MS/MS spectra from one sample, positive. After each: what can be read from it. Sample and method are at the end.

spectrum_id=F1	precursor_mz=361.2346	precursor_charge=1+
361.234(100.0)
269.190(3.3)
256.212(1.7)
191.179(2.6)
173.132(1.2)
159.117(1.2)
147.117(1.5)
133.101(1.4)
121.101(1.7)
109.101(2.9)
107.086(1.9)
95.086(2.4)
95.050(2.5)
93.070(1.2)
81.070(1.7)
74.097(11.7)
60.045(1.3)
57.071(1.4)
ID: Likely formula C20H34O4 ([M+Na]+, ion C20H34NaO4+). (p = 0.92). It comes off at 8.6 min.
Peak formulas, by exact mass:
361.234 = C20H34NaO4+ precursor
269.190 = C19H25O+ (loss of CH9NaO3)
191.179 = C14H23+
109.101 = C8H13+
107.086 = C8H11+
95.086 = C7H11+
95.050 = C6H7O+
93.070 = C7H9+
81.070 = C6H9+
57.071 = C4H9+

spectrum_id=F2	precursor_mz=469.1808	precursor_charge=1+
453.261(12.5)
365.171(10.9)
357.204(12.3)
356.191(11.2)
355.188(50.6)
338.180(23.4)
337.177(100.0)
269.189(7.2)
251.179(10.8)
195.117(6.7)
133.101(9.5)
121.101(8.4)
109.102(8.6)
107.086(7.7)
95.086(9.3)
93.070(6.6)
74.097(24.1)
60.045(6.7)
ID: Small ions: 109.102 C8H13+, 107.086 C8H11+, 95.086 C7H11+, 93.070 C7H9+, 74.097 C4H12N+. It comes off at 8.6 min.

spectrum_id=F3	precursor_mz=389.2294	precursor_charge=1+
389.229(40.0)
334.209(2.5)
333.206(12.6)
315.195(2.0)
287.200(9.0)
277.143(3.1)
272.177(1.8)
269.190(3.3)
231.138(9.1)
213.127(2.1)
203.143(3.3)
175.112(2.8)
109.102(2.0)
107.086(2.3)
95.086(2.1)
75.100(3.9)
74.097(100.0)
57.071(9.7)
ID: Ion formula C21H34NaO5+; adduct and structure open. This ion alone may not settle the call. Much of the strong signal is not assigned to this ion. It comes off at 8.6 min.

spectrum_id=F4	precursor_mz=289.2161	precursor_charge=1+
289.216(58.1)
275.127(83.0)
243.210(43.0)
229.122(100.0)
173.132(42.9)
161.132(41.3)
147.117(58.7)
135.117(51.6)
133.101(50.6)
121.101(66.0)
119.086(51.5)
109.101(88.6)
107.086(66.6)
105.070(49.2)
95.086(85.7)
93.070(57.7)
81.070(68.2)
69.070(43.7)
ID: Ion formula C19H29O2+; adduct and structure open. A better scan would help confirm this. (p = 0.98). It comes off at 8.6 min.
Peak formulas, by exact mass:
289.216 = C19H29O2+ precursor
243.210 = C18H27+ (loss of CH2O2)
161.132 = C12H17+
119.086 = C9H11+
109.101 = C8H13+
107.086 = C8H11+
105.070 = C8H9+
95.086 = C7H11+
93.070 = C7H9+
81.070 = C6H9+
69.070 = C5H9+

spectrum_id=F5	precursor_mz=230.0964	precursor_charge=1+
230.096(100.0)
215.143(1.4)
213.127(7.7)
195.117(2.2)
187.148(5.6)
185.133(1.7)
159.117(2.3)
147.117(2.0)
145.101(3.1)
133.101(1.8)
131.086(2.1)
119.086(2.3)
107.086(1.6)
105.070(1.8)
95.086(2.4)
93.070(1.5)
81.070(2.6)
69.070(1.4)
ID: Small ions: 107.086 C8H11+, 105.070 C8H9+, 95.086 C7H11+, 93.070 C7H9+, 81.070 C6H9+. It comes off at 8.7 min.

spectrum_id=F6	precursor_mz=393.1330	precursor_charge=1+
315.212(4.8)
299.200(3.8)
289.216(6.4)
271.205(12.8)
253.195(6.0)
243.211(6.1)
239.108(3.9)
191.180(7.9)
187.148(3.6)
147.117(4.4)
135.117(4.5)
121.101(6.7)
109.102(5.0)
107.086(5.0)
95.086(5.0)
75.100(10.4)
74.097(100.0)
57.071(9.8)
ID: Small ions: 109.102 C8H13+. It comes off at 8.7 min.

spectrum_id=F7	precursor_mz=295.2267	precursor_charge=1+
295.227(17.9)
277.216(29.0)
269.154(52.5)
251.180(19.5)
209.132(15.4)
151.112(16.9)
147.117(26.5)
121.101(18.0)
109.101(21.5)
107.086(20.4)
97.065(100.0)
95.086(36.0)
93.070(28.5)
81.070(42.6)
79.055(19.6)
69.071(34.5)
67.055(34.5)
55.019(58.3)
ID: Likely formula C18H30O3 ([M+H]+, ion C18H31O3+). (p = 0.73). It comes off at 8.7 min.
Peak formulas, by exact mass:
295.227 = C18H31O3+ precursor
277.216 = C18H29O2+ (loss of H2O)
151.112 = C10H15O+
109.101 = C8H13+
107.086 = C8H11+
97.065 = C6H9O+
95.086 = C7H11+
93.070 = C7H9+
81.070 = C6H9+
79.055 = C6H7+
69.071 = C5H9+
67.055 = C5H7+
55.019 = C3H3O+

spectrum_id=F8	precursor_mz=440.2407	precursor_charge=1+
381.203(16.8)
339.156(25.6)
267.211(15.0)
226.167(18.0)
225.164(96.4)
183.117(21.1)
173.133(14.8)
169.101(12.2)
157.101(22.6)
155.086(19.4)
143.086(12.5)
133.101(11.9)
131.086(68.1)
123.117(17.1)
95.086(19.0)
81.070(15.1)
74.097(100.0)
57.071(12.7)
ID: Small ions: 169.101 C13H13+, 157.101 C12H13+, 155.086 C12H11+, 143.086 C11H11+, 95.086 C7H11+, 81.070 C6H9+. It comes off at 8.7 min.

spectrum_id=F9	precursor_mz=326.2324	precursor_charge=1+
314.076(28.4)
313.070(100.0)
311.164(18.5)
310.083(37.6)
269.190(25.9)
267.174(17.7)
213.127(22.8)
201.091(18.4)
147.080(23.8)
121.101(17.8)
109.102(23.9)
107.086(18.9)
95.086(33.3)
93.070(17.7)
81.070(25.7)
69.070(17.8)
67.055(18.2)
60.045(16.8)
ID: Likely formula C18H28O4 ([M+NH4]+, ion C18H32NO4+). (p = 0.82). It comes off at 8.7 min.
Peak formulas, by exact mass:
213.127 = C15H17O+
147.080 = C10H11O+
109.102 = C8H13+
107.086 = C8H11+
95.086 = C7H11+
93.070 = C7H9+
81.070 = C6H9+
69.070 = C5H9+
67.055 = C5H7+
Chance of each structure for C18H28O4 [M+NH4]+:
C=C1CCC2C(C)(C(=O)O)CCCC2(C)C1CCC(=O)OC (0.14)
C=C1CCC2C(C)(C(=O)O)CCCC2(C)C1CCCC(=O)O (0.03)
something else (0.83)

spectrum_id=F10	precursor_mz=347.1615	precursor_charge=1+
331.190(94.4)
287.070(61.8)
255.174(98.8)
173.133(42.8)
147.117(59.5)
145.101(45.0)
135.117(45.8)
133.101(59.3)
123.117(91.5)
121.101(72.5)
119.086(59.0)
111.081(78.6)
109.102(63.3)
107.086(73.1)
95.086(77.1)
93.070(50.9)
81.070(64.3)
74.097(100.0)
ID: Small ions: 119.086 C9H11+, 111.081 C7H11O+, 109.102 C8H13+, 107.086 C8H11+, 95.086 C7H11+, 93.070 C7H9+, 81.070 C6H9+. It comes off at 8.7 min.

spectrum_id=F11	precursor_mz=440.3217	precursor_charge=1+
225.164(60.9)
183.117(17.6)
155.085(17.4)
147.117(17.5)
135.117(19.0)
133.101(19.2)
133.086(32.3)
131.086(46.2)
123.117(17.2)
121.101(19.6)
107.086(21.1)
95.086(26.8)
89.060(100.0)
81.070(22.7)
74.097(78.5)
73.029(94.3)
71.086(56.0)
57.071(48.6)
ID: Tentative formulas, best first: C21H46NO8+ 0.58. Assuming C21H46NO8+: fragment formulas: 225.164 C17H21+, 183.117 C14H15+, 155.085 C12H11+, 107.086 C8H11+, 95.086 C7H11+, 89.060 C4H9O2+, 81.070 C6H9+, 73.029 C3H5O2+, 71.086 C5H11+, 57.071 C4H9+. It comes off at 8.7 min.

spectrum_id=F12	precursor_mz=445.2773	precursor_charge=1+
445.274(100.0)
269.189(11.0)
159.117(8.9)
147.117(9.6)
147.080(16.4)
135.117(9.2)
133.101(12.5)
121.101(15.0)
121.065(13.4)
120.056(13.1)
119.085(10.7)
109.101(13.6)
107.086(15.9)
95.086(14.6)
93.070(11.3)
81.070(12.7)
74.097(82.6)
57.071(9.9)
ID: Small ions: 121.065 C8H9O+, 120.056 C6H6N3+, 119.085 C9H11+, 109.101 C8H13+, 107.086 C8H11+, 95.086 C7H11+, 93.070 C7H9+, 81.070 C6H9+, 74.097 C4H12N+. It comes off at 8.8 min.

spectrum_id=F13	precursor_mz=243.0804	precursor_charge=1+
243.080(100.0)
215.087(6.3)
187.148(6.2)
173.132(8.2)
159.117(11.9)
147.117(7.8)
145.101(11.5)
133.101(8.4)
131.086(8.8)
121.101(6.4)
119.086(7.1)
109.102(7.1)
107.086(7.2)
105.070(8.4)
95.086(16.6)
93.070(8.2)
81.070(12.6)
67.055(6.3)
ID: Neutral losses: CO to 215.087. Small ions: 119.086 C9H11+, 109.102 C8H13+, 107.086 C8H11+, 105.070 C8H9+, 95.086 C7H11+, 93.070 C7H9+, 81.070 C6H9+. It comes off at 8.8 min.

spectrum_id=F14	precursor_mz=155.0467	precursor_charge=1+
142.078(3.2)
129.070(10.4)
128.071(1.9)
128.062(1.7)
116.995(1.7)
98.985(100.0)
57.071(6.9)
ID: Likely formula C4H11O4P ([M+H]+, ion C4H12O4P+). (p = 0.86). It comes off at 8.8 min.
Peak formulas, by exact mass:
98.985 = H4O4P+ (loss of C4H8)
57.071 = C4H9+ (loss of H3PO4)

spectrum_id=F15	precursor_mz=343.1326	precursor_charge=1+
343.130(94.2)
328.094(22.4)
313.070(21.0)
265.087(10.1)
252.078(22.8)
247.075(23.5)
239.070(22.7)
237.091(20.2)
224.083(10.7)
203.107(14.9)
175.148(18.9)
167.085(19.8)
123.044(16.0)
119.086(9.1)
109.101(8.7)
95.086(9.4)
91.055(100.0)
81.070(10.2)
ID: Tentative formulas, best first: C23H19O3+ 0.87. Assuming C23H19O3+: fragments: 265.087 C17H13O3+, 247.075 C17H11O2+, 239.070 C15H11O3+, 237.091 C16H13O2+, 167.085 C13H11+, 123.044 C7H7O2+, 119.086 C9H11+, 95.086 C7H11+, 91.055 C7H7+, 81.070 C6H9+. Neutral losses: C6H6 to 265.087. It comes off at 8.8 min.

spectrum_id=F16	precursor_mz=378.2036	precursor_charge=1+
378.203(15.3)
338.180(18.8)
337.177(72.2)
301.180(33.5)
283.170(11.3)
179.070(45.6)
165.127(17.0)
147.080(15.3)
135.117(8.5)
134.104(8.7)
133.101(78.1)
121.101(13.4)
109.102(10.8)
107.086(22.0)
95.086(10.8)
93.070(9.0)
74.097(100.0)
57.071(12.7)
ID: Tentative composition C22H29NNaO3+. This ion alone may not settle the call. (p = 0.75). It comes off at 8.8 min.
Peak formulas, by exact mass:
378.203 = C22H29NNaO3+ precursor
337.177 = C20H26NaO3+ (loss of C2H3N)
301.180 = C19H25O3+ (loss of C3H4NNa)
283.170 = C19H23O2+ (loss of C3H6NNaO)
179.070 = C10H11O3+
165.127 = C11H17O+
147.080 = C10H11O+
109.102 = C8H13+
107.086 = C8H11+
95.086 = C7H11+
93.070 = C7H9+
74.097 = C4H12N+
57.071 = C4H9+

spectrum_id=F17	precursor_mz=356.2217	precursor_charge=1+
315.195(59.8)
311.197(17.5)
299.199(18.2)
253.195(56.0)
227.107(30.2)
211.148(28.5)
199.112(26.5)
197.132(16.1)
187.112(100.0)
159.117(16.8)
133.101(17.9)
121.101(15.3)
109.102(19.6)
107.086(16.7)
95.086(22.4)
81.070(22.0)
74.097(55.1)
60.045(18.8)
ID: Tentative composition C22H30NO3+. (p = 0.63). It comes off at 8.8 min.
Peak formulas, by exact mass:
253.195 = C19H25+
227.107 = C15H15O2+
211.148 = C16H19+
199.112 = C14H15O+
197.132 = C15H17+
187.112 = C13H15O+
109.102 = C8H13+
107.086 = C8H11+
95.086 = C7H11+
81.070 = C6H9+
74.097 = C4H12N+
60.045 = C2H6NO+

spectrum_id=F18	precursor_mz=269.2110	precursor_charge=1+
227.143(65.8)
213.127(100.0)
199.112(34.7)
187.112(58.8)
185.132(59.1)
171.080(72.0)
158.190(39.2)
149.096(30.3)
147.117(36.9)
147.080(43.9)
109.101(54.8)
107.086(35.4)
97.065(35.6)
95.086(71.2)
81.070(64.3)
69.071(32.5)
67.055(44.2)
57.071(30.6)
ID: Tentative composition C16H29O3+. (p = 0.81). It comes off at 8.8 min.
Peak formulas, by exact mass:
185.132 = C14H17+ (loss of C2H12O3)
147.080 = C10H11O+
109.101 = C8H13+
107.086 = C8H11+
97.065 = C6H9O+
95.086 = C7H11+
81.070 = C6H9+
69.071 = C5H9+
67.055 = C5H7+
57.071 = C4H9+
Chance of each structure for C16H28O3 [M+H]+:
CC12CC(O)C3C(C)(C)C(O)CCC3(C)C1CCO2 (0.20)
1alpha,6beta-dihydroxyambrox, CC1(C)CCC(O)C2(C)C1C(O)CC1(C)OCCC12 (0.17)
1alpha,3beta-dihydroxyambrox, CC12CCC3C(C)(C)C(O)CC(O)C3(C)C1CCO2 (0.04)
something else (0.59)

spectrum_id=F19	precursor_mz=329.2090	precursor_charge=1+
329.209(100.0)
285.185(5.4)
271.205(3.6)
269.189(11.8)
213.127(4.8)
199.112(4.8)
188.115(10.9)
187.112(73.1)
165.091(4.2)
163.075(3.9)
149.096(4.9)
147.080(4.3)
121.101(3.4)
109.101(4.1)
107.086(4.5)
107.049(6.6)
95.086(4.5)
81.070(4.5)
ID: Neutral losses: C2H4O2 to 269.189. Small ions: 165.091 C10H13O2+, 147.080 C10H11O+, 109.101 C8H13+, 107.086 C8H11+, 107.049 C7H7O+, 95.086 C7H11+, 81.070 C6H9+. It comes off at 8.8 min.

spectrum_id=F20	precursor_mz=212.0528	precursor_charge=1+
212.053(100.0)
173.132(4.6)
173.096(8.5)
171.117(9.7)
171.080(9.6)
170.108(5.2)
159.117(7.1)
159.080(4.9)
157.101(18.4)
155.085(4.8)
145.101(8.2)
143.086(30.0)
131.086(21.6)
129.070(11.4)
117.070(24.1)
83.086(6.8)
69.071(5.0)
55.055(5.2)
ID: Not annotated. It comes off at 8.9 min.

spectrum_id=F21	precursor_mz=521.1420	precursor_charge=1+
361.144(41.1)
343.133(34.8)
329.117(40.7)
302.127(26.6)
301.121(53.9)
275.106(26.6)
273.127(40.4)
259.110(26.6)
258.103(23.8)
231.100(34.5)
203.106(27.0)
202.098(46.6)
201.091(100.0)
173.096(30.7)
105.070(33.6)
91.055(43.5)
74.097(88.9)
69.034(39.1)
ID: Small ions: 105.070 C8H9+, 91.055 C7H7+. It comes off at 8.9 min.

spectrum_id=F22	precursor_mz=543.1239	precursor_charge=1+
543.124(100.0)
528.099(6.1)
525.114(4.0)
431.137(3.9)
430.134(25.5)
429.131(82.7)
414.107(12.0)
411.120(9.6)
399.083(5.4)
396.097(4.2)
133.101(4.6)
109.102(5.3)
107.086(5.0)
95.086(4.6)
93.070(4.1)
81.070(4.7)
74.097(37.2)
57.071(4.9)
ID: Small ions: 109.102 C8H13+, 107.086 C8H11+, 95.086 C7H11+, 81.070 C6H9+. It comes off at 8.9 min.

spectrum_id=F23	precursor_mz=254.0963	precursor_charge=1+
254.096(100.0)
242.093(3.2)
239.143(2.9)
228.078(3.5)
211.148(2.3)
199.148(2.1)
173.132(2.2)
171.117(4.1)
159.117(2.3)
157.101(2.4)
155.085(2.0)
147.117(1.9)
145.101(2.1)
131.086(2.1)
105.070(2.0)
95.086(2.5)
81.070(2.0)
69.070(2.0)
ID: Small ions: 105.070 C8H9+, 95.086 C7H11+, 81.070 C6H9+, 69.070 C5H9+. It comes off at 8.9 min.

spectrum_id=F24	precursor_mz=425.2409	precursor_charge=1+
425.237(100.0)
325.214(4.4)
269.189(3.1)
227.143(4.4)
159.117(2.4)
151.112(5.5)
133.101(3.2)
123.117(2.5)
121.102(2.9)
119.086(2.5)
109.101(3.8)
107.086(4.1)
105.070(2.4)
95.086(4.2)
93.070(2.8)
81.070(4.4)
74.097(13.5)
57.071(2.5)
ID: Small ions: 151.112 C10H15O+, 119.086 C9H11+, 109.101 C8H13+, 107.086 C8H11+, 105.070 C8H9+, 95.086 C7H11+, 93.070 C7H9+, 81.070 C6H9+. It comes off at 8.9 min.

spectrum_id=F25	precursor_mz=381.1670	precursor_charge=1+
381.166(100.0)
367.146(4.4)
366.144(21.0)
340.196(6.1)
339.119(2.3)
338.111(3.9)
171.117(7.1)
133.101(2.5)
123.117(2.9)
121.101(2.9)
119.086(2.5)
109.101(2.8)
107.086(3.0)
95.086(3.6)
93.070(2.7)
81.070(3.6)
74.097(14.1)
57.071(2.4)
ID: Tentative composition C21H26NaO5+. (p = 0.56). It comes off at 8.9 min.
Peak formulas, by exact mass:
381.166 = C21H26NaO5+ precursor
366.144 = C20H23NaO5+•
171.117 = C13H15+
119.086 = C9H11+
109.101 = C8H13+
107.086 = C8H11+
95.086 = C7H11+
93.070 = C7H9+
81.070 = C6H9+
57.071 = C4H9+

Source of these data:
Source given for the study: environmental samples
Instrument: Q Exactive HF
Preparation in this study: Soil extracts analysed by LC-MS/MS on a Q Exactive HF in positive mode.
Method: positive mode LC-MS/MS, Q Exactive HF
Setting: forest
Material: forest soil
Title: Tuebingen Forest Soil Meta-Metabolome
Keywords: Soil, Meta-Metabolome
